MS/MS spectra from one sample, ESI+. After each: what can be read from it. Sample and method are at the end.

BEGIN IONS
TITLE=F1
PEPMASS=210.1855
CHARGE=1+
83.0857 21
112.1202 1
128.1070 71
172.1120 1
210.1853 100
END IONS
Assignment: Ion C13H24NO+, likely [M+H]+ of C13H23NO; structure open. Confidence 0.85. It comes off at 9.8 min.
Structure candidates for C13H23NO [M+H]+, most likely first: N,N-dicyclohexylformamide, O=CN(C1CCCCC1)C1CCCCC1 5%; N-cyclohexylcyclohexanecarboxamide, O=C(NC1CCCCC1)C1CCCCC1 5%; none of these 90%
Peaks: 210.1853 C13H24NO+ (precursor); 128.1070 C7H14NO+ (C6H10 lost); 83.0857 C6H11+

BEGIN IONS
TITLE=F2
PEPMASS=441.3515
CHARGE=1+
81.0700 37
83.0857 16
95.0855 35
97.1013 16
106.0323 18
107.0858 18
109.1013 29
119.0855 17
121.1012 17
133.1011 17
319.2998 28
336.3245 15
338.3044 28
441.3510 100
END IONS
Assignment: Low-mass fragments fit 133.1011 C10H13+, 121.1012 C9H13+, 119.0855 C9H11+, 109.1013 C8H13+, 107.0858 C8H11+, 97.1013 C7H13+, 95.0855 C7H11+, 83.0857 C6H11+, 81.0700 C6H9+. Candidate ion formulas, none certain: C25H49N2O2S+ (score 0.40, explains 95%). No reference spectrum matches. It comes off at 9.9 min.

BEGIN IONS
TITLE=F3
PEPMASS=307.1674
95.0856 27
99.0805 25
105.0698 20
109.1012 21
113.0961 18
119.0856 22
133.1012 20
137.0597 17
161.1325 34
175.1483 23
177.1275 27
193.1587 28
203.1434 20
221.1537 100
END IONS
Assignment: Low-mass fragments fit 161.1325 C12H17+, 133.1012 C10H13+, 119.0856 C9H11+, 113.0961 C7H13O+, 109.1012 C8H13+, 105.0698 C8H9+, 99.0805 C6H11O+, 95.0856 C7H11+. Candidate ion formulas, none certain: C14H28O5P+ (score 0.16, explains 96%). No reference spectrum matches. It comes off at 9.9 min.

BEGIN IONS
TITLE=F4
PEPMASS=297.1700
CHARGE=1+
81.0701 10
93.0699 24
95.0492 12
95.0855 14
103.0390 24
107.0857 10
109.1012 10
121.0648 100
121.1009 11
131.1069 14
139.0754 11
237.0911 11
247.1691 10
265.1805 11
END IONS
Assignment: Ion formula probably C16H25O5+. Confidence 0.82. It comes off at 10.0 min.
Peaks: 139.0754 C8H11O2+; 131.1069 C7H15O2+; 121.1009 C9H13+; 121.0648 C8H9O+; 109.1012 C8H13+; 107.0857 C8H11+; 103.0390 C4H7O3+; 95.0855 C7H11+; 95.0492 C6H7O+; 93.0699 C7H9+; 81.0701 C6H9+

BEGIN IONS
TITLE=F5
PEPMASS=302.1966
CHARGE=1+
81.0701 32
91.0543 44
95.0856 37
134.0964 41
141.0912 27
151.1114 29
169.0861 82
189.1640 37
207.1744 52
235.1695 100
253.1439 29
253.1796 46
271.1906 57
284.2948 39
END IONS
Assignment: Ion formula C15H28NO5+; adduct and structure open. Confidence 1.00. It comes off at 10.0 min.
Peaks: 253.1439 C14H21O4+ (CH7NO lost); 207.1744 C14H23O+ (CH5NO4 lost); 189.1640 C14H21+; 169.0861 C9H13O3+; 151.1114 C10H15O+; 141.0912 C8H13O2+; 95.0856 C7H11+; 91.0543 C7H7+; 81.0701 C6H9+

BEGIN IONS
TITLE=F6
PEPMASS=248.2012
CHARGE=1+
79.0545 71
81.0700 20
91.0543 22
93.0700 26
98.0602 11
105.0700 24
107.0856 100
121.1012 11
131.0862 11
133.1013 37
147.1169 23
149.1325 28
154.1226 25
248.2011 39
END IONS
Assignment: Likely the lipid FA 12:4 amide of isobutylamine (C16H25NO, [M+H]+). Confidence 0.73. It comes off at 10.1 min.
Peaks: 248.2011 C16H26NO+ (precursor); 154.1226 C9H16NO+ (C7H10 lost); 149.1325 C11H17+ (C5H9NO lost); 147.1169 C11H15+; 133.1013 C10H13+; 131.0862 C10H11+; 121.1012 C9H13+; 107.0856 C8H11+; 105.0700 C8H9+; 98.0602 C5H8NO+; 93.0700 C7H9+; 91.0543 C7H7+; 81.0700 C6H9+; 79.0545 C6H7+

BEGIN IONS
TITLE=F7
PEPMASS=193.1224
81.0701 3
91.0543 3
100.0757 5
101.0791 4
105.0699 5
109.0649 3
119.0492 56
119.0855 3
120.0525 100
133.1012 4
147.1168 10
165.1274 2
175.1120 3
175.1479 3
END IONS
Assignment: Ion formula C12H17O2+; adduct and structure open. It comes off at 10.1 min.

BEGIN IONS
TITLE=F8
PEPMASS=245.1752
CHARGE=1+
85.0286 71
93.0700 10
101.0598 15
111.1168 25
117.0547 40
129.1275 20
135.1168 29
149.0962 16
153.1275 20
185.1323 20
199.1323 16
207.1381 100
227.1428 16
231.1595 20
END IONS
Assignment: Ion C13H25O4+, likely [M+H]+ of C13H24O4; structure open. Confidence 0.92. It comes off at 10.2 min.
Peaks: 231.1595 C12H23O4+ (CH2 lost); 199.1323 C11H19O3+ (C2H6O lost); 153.1275 C10H17O+ (C3H8O3 lost); 149.0962 C10H13O+ (C3H12O3 lost); 135.1168 C10H15+; 129.1275 C8H17O+; 117.0547 C5H9O3+; 111.1168 C8H15+; 101.0598 C5H9O2+; 93.0700 C7H9+; 85.0286 C4H5O2+

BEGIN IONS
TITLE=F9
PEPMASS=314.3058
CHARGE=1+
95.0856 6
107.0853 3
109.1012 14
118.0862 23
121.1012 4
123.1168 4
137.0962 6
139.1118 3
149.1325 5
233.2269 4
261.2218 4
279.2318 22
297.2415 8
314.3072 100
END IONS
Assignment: Ion formula probably C19H40NO2+. Confidence 0.80. It comes off at 10.3 min.
Peaks: 314.3072 C19H40NO2+ (precursor); 233.2269 C17H29+ (C2H11NO2 lost); 149.1325 C11H17+; 139.1118 C9H15O+; 137.0962 C9H13O+; 123.1168 C9H15+; 121.1012 C9H13+; 118.0862 C5H12NO2+; 109.1012 C8H13+; 107.0853 C8H11+; 95.0856 C7H11+

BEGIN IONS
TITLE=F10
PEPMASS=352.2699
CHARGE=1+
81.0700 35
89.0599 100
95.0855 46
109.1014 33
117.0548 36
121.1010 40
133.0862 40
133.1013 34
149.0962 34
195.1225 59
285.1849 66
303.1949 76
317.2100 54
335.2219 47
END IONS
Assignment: Ion formula probably C17H38NO6+. Confidence 0.54. It comes off at 10.3 min.
Peaks: 195.1225 C8H19O5+; 149.0962 C10H13O+; 133.1013 C10H13+; 133.0862 C6H13O3+; 121.1010 C9H13+; 117.0548 C5H9O3+; 109.1014 C8H13+; 95.0855 C7H11+; 89.0599 C4H9O2+; 81.0700 C6H9+

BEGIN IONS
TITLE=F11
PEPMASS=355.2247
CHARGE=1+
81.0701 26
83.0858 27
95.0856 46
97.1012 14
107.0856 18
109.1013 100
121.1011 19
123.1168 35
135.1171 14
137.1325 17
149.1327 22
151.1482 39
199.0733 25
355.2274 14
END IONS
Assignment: Ion C16H36O6P+, likely [M+H]+ of C16H35O6P; structure open. Confidence 0.77. It comes off at 10.4 min.
Structure candidates for C16H35O6P [M+H]+, most likely first: CCCCOCCOP(=O)(OCCCC)OCCOCCCC (in silico) 21%; none of these 79%
Peaks: 355.2274 C16H36O6P+ (precursor); 199.0733 C6H16O5P+; 151.1482 C11H19+; 149.1327 C11H17+; 137.1325 C10H17+; 135.1171 C10H15+; 123.1168 C9H15+; 121.1011 C9H13+; 109.1013 C8H13+; 107.0856 C8H11+; 97.1012 C7H13+; 95.0856 C7H11+; 83.0858 C6H11+; 81.0701 C6H9+

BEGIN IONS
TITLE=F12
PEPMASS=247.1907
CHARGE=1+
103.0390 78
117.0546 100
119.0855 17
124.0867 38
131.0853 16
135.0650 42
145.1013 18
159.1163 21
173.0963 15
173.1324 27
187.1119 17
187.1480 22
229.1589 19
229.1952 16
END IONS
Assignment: Ion formula probably C13H27O4+. Confidence 0.78. It comes off at 10.4 min.
Peaks: 159.1163 C12H15+ (CH12O4 lost); 145.1013 C11H13+; 135.0650 C5H11O4+; 131.0853 C10H11+; 119.0855 C9H11+; 117.0546 C5H9O3+; 103.0390 C4H7O3+

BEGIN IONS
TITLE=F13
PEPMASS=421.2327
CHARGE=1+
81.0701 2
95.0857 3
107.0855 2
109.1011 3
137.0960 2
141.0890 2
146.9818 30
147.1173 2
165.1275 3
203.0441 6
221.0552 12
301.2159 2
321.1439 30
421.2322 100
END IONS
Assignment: Ion C18H39NaO7P+, likely [M+Na]+ of C18H39O7P; structure open. Confidence 0.75. It comes off at 10.5 min.
Structure candidates for C18H39O7P [M+Na]+, most likely first: Tri(butoxyethyl)phosphate, CCCCOCCOP(=O)(OCCOCCCC)OCCOCCCC 12%; tris[2-(2-methylpropoxy)ethyl] phosphate, CC(C)COCCOP(=O)(OCCOCC(C)C)OCCOCC(C)C 3%; none of these 85%
Peaks: 421.2322 C18H39NaO7P+ (precursor); 321.1439 C12H27NaO6P+; 221.0552 C6H15NaO5P+; 203.0441 C6H13NaO4P+; 165.1275 C11H17O+; 147.1173 C11H15+; 146.9818 C2H5NaO4P+; 141.0890 C6H14NaO2+; 137.0960 C9H13O+; 109.1011 C8H13+; 107.0855 C8H11+; 95.0857 C7H11+; 81.0701 C6H9+

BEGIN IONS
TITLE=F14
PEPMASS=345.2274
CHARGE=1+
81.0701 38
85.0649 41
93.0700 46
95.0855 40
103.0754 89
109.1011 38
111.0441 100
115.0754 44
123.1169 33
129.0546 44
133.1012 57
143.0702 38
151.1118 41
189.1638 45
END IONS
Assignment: Ion C18H33O6+, likely [M+H]+ of C18H32O6; structure open. Confidence 0.85. It comes off at 10.5 min.
Peaks: 189.1638 C14H21+; 151.1118 C10H15O+; 143.0702 C7H11O3+; 133.1012 C10H13+; 129.0546 C6H9O3+; 123.1169 C9H15+; 115.0754 C6H11O2+; 111.0441 C6H7O2+; 109.1011 C8H13+; 103.0754 C5H11O2+; 95.0855 C7H11+; 93.0700 C7H9+; 85.0649 C5H9O+; 81.0701 C6H9+

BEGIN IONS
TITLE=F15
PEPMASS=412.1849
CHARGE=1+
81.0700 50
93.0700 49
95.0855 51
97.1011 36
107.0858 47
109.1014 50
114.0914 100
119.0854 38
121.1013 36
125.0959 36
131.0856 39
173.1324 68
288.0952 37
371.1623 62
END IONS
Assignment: Low-mass fragments fit 173.1324 C13H17+, 131.0856 C10H11+, 125.0959 C8H13O+, 121.1013 C9H13+, 119.0854 C9H11+, 114.0914 C6H12NO+, 109.1014 C8H13+, 107.0858 C8H11+, 97.1011 C7H13+, 95.0855 C7H11+, 93.0700 C7H9+, 81.0700 C6H9+. Formula: undetermined. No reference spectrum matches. It comes off at 10.5 min.

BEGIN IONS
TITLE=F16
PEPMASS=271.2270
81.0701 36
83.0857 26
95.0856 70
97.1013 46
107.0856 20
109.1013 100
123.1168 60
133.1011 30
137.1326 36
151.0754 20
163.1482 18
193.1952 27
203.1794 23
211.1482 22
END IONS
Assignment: Ion C16H31O3+, likely [M+H]+ of C16H30O3; structure open. Confidence 0.87. It comes off at 10.6 min.
Peaks: 203.1794 C15H23+ (CH8O3 lost); 193.1952 C14H25+ (C2H6O3 lost); 137.1326 C10H17+; 133.1011 C10H13+; 123.1168 C9H15+; 109.1013 C8H13+; 107.0856 C8H11+; 97.1013 C7H13+; 95.0856 C7H11+; 83.0857 C6H11+; 81.0701 C6H9+

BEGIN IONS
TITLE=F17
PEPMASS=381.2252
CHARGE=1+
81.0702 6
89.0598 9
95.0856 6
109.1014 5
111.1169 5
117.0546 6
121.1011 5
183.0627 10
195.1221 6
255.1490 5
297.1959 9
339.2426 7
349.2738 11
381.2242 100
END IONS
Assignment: Ion C19H34NaO6+, likely [M+Na]+ of C19H34O6; structure open. This ion alone may not settle the call. Confidence 0.90. It comes off at 10.6 min.
Peaks: 381.2242 C19H34NaO6+ (precursor); 195.1221 C8H19O5+; 183.0627 C7H12NaO4+; 121.1011 C9H13+; 117.0546 C5H9O3+; 111.1169 C8H15+; 109.1014 C8H13+; 95.0856 C7H11+; 89.0598 C4H9O2+; 81.0702 C6H9+

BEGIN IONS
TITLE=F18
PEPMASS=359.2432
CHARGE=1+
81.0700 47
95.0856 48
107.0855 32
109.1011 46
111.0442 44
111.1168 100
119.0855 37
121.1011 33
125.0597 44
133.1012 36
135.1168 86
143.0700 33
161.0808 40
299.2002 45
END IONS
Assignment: Ion C19H35O6+, likely [M+H]+ of C19H34O6; structure open. Class: Fatty Acyls. A better scan would help confirm this. Confidence 0.91. It comes off at 10.7 min.
Peaks: 161.0808 C7H13O4+; 143.0700 C7H11O3+; 135.1168 C10H15+; 133.1012 C10H13+; 125.0597 C7H9O2+; 121.1011 C9H13+; 119.0855 C9H11+; 111.1168 C8H15+; 111.0442 C6H7O2+; 109.1011 C8H13+; 107.0855 C8H11+; 95.0856 C7H11+; 81.0700 C6H9+

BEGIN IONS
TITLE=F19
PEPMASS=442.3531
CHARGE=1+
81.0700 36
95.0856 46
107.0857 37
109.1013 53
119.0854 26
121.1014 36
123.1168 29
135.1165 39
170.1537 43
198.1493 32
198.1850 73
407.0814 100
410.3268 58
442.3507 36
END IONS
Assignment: Ion formula probably C25H48NO5+. Confidence 0.54. It comes off at 10.8 min.
Peaks: 442.3507 C25H48NO5+ (precursor); 410.3268 C24H44NO4+ (CH4O lost); 198.1850 C12H24NO+; 198.1493 C11H20NO2+; 170.1537 C10H20NO+; 135.1165 C10H15+; 123.1168 C9H15+; 121.1014 C9H13+; 119.0854 C9H11+; 109.1013 C8H13+; 107.0857 C8H11+; 95.0856 C7H11+; 81.0700 C6H9+

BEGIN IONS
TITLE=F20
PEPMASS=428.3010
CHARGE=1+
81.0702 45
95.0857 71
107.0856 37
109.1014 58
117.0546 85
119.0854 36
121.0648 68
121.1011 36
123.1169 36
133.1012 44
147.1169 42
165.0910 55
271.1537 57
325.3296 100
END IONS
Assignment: Ion formula C23H42NO6+; adduct and structure open. Confidence 1.00. It comes off at 10.8 min.
Peaks: 271.1537 C14H23O5+; 165.0910 C10H13O2+; 147.1169 C11H15+; 133.1012 C10H13+; 123.1169 C9H15+; 121.1011 C9H13+; 121.0648 C8H9O+; 119.0854 C9H11+; 117.0546 C5H9O3+; 109.1014 C8H13+; 107.0856 C8H11+; 95.0857 C7H11+; 81.0702 C6H9+

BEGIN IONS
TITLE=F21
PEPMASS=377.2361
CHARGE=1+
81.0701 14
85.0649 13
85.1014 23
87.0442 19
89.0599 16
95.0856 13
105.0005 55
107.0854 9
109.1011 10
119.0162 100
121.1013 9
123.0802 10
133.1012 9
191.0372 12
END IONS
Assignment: Low-mass fragments fit 133.1012 C10H13+, 123.0802 C8H11O+, 121.1013 C9H13+, 109.1011 C8H13+, 107.0854 C8H11+, 95.0856 C7H11+, 89.0599 C4H9O2+, 87.0442 C4H7O2+, 85.1014 C6H13+, 85.0649 C5H9O+, 81.0701 C6H9+. Often a marker: 89.0599 (polyethylene glycol unit); isomers are possible. Candidate ion formulas, none certain: C19H37O5S+ (score 0.46, explains 100%). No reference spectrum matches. It comes off at 10.8 min.

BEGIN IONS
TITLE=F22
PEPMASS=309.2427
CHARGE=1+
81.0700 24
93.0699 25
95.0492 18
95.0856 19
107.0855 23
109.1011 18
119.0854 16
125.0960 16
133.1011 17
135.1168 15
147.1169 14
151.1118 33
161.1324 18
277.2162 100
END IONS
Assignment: Likely the lipid FA 18:3;O methyl ester (C19H32O3, [M+H]+). Confidence 0.75. It comes off at 11.0 min.
Peaks: 277.2162 C18H29O2+ (CH4O lost); 161.1324 C12H17+; 151.1118 C10H15O+; 147.1169 C11H15+; 135.1168 C10H15+; 133.1011 C10H13+; 125.0960 C8H13O+; 119.0854 C9H11+; 109.1011 C8H13+; 107.0855 C8H11+; 95.0856 C7H11+; 95.0492 C6H7O+; 93.0699 C7H9+; 81.0700 C6H9+

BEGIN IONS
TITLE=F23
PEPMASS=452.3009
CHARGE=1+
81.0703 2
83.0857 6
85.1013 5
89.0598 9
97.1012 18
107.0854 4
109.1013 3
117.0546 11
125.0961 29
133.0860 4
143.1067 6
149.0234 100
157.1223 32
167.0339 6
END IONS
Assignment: Ion C25H42NO6+, likely [M+NH4]+ of C25H38O6; structure open. Confidence 0.85. It comes off at 11.2 min.
Peaks: 167.0339 C8H7O4+; 157.1223 C9H17O2+; 149.0234 C8H5O3+; 143.1067 C8H15O2+; 125.0961 C8H13O+; 117.0546 C5H9O3+; 97.1012 C7H13+; 85.1013 C6H13+; 83.0857 C6H11+

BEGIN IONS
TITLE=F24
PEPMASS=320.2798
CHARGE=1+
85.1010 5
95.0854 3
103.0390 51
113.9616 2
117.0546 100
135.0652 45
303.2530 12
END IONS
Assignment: Tentatively methyl 2-(2-dodecoxyethoxy)acetate, CCCCCCCCCCCCOCCOCC(=O)OC or a related isomer (C17H34O4, [M+NH4]+). Confidence 0.50. It comes off at 11.3 min.
Structure candidates for C17H34O4 [M+NH4]+, most likely first: methyl 2-(2-dodecoxyethoxy)acetate, CCCCCCCCCCCCOCCOCC(=O)OC 42%; none of these 58%
Peaks: 303.2530 C17H35O4+ (NH3 lost); 135.0652 C5H11O4+; 117.0546 C5H9O3+; 103.0390 C4H7O3+; 85.1010 C6H13+

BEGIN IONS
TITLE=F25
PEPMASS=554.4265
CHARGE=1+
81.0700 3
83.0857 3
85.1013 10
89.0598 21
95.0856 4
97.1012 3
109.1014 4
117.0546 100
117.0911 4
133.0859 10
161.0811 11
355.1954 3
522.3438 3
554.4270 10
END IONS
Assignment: Tentatively CCCCCCCCCCCCCOCCOCCOCCOCCOCCOCCOCC(=O)OC or a related isomer (C28H56O9, [M+NH4]+). Confidence 0.63. It comes off at 11.3 min.
Structure candidates for C28H56O9 [M+NH4]+, most likely first: CCCCCCCCCCCCCOCCOCCOCCOCCOCCOCCOCC(=O)OC 63%; none of these 37%
Peaks: 554.4270 C28H60NO9+ (precursor); 161.0811 C7H13O4+; 133.0859 C6H13O3+; 117.0911 C6H13O2+; 117.0546 C5H9O3+; 109.1014 C8H13+; 95.0856 C7H11+; 89.0598 C4H9O2+; 85.1013 C6H13+

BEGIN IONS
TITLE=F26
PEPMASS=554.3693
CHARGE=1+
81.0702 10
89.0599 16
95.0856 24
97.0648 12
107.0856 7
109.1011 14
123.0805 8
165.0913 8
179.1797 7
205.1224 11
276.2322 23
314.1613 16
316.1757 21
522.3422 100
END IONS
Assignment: Ion C30H52NO8+, likely [M+H]+ of C30H51NO8; structure open. Class: Peptidomimetics. Confidence 0.89. It comes off at 11.5 min.
Peaks: 522.3422 C29H48NO7+ (CH4O lost); 316.1757 C15H26NO6+; 276.2322 C18H30NO+; 205.1224 C13H17O2+; 179.1797 C13H23+; 165.0913 C10H13O2+; 123.0805 C8H11O+; 109.1011 C8H13+; 107.0856 C8H11+; 97.0648 C6H9O+; 95.0856 C7H11+; 81.0702 C6H9+

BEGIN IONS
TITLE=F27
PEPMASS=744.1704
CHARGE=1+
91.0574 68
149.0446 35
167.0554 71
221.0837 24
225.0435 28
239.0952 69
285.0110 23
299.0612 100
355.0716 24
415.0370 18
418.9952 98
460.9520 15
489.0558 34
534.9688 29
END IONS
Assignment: Low-mass fragments fit 149.0446 C5H9O5+. Formula: undetermined. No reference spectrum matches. It comes off at 11.5 min.

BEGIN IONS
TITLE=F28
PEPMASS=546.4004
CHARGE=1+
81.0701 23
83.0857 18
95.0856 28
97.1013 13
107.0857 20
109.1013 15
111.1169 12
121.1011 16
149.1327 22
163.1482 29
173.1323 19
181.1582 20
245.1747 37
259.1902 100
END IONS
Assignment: Ion formula probably C29H56NO8+. Confidence 0.81. It comes off at 11.5 min.
Peaks: 259.1902 C14H27O4+; 245.1747 C13H25O4+; 181.1582 C12H21O+; 173.1323 C13H17+; 163.1482 C12H19+; 149.1327 C11H17+; 121.1011 C9H13+; 111.1169 C8H15+; 109.1013 C8H13+; 107.0857 C8H11+; 97.1013 C7H13+; 95.0856 C7H11+; 83.0857 C6H11+; 81.0701 C6H9+

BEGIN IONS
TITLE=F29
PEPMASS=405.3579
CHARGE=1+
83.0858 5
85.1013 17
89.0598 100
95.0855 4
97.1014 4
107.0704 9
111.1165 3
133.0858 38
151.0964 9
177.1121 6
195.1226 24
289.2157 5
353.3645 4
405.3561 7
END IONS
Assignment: Tentatively 2-[2-[2-(2-pentadecoxyethoxy)ethoxy]ethoxy]ethanol, CCCCCCCCCCCCCCCOCCOCCOCCOCCO or a related isomer (C23H48O5, [M+H]+). Class: Organooxygen compounds. Confidence 0.70. It comes off at 11.6 min.
Structure candidates for C23H48O5 [M+H]+, most likely first: 2-[2-[2-(2-pentadecoxyethoxy)ethoxy]ethoxy]ethanol, CCCCCCCCCCCCCCCOCCOCCOCCOCCO 70%; none of these 30%
Peaks: 405.3561 C23H49O5+ (precursor); 195.1226 C8H19O5+; 151.0964 C6H15O4+; 107.0704 C4H11O3+; 95.0855 C7H11+; 85.1013 C6H13+; 83.0858 C6H11+

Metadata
Source given for the study: environmental samples
Acquired on: Q Exactive
Preparation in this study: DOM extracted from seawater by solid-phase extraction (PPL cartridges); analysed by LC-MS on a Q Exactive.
Sample metadata: setting: coral reef; extract: solid-phase extraction (PPL); material: coral reef seawater dissolved organic matter; method: Q Exactive LC-MS
Title: DOM - Curacao Coral Reef
Keywords: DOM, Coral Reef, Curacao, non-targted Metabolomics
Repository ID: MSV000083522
